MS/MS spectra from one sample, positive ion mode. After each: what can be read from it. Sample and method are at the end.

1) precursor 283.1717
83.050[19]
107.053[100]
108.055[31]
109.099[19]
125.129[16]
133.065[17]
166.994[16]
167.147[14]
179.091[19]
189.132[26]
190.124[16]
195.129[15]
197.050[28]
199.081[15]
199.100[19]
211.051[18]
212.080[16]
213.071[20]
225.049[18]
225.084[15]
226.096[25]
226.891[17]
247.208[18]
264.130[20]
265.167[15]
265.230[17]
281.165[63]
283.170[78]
Tentative composition C19H23O2+. A better scan would help confirm this. Some main peaks are unassigned, so the spectrum may be mixed. It comes off at 4.5 min.

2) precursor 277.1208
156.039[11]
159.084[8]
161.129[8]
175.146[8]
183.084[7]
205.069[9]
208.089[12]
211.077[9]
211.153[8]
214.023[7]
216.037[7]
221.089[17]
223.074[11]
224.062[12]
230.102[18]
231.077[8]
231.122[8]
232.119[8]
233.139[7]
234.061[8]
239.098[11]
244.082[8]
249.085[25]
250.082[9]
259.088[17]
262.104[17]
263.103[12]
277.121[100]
Tentative composition C19H17O2+. This ion alone may not settle the call. It comes off at 3.7 min.

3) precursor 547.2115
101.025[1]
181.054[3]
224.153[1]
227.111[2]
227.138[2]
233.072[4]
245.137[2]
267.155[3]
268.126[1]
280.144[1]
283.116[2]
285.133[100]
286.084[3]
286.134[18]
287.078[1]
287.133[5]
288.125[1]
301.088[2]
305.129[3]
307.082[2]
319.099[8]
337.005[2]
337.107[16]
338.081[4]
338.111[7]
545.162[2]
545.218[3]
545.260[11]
Tentative composition C26H36NaO11+. This ion alone may not settle the call. It comes off at 3.0 min.
Annotated peaks: 287.133 = C10H23O9+

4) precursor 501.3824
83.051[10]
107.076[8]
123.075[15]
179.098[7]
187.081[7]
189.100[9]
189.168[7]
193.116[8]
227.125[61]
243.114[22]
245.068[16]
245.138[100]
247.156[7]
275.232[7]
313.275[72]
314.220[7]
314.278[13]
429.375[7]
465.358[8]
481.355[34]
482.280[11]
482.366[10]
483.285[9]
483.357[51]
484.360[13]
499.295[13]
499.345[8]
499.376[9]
Tentative composition C28H53O7+. It comes off at 7.8 min.
Annotated peaks: 83.051 = C5H7O+; 227.125 = C12H19O4+; 245.138 = C12H21O5+; 247.156 = C12H23O5+; 313.275 = C19H37O3+ (loss of C9H16O4); 465.358 = C28H49O5+ (loss of 2 H2O)

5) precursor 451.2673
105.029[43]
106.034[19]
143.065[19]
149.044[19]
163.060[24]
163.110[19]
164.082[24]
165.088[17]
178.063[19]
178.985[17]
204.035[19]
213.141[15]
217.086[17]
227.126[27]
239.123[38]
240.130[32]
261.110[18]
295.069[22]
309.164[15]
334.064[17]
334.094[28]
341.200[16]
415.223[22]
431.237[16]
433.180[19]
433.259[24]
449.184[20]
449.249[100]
Precursor loses H2O to 433.259. It comes off at 4.1 min.

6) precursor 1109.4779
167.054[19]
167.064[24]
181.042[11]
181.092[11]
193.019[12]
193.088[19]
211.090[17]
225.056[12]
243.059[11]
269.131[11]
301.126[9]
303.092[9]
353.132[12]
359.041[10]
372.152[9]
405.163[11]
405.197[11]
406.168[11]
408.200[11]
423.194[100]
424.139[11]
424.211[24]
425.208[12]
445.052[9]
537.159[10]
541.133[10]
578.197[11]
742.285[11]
Composition C54H77O24+; not identified further. A better scan would help confirm this. It comes off at 3.0 min.
Annotated peaks: 167.054 = C5H11O6+; 193.088 = C11H13O3+; 225.056 = C14H9O3+; 269.131 = C21H17+; 301.126 = C14H21O7+; 303.092 = C9H19O11+; 353.132 = C28H17+; 359.041 = C17H11O9+; 405.197 = C15H33O12+; 423.194 = C29H27O3+; 425.208 = C29H29O3+
Structure candidates for C27H38O12 [2M+H]+, most likely first: Ssioriside, COc1cc(CC(CO)C(COC2OCC(O)C(O)C2O)Cc2cc(OC)c(O)c(OC)c2)cc(OC)c1O 0.30; something else 0.70

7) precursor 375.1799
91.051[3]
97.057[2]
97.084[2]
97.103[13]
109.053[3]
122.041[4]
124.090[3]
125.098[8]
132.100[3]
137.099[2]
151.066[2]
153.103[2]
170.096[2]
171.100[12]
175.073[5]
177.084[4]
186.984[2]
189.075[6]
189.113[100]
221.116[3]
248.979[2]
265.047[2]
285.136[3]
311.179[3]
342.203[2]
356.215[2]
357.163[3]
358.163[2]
Tentative composition C21H27O6+. A better scan would help confirm this. It comes off at 3.1 min.
Annotated peaks: 97.103 = C7H13+; 125.098 = C8H13O+; 171.100 = C9H15O3+; 189.075 = C8H13O5+ (loss of C13H14O); 189.113 = C9H17O4+ (loss of C12H10O2)

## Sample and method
Sample origin: Homo sapiens
Instrument: maXis
Sample: method: reverse phase C18, positive ESI, maXis II; treatment: decomposition of donor body outdoors; material: skin swab; extract: 80% methanol; clinical group: deceased
Study: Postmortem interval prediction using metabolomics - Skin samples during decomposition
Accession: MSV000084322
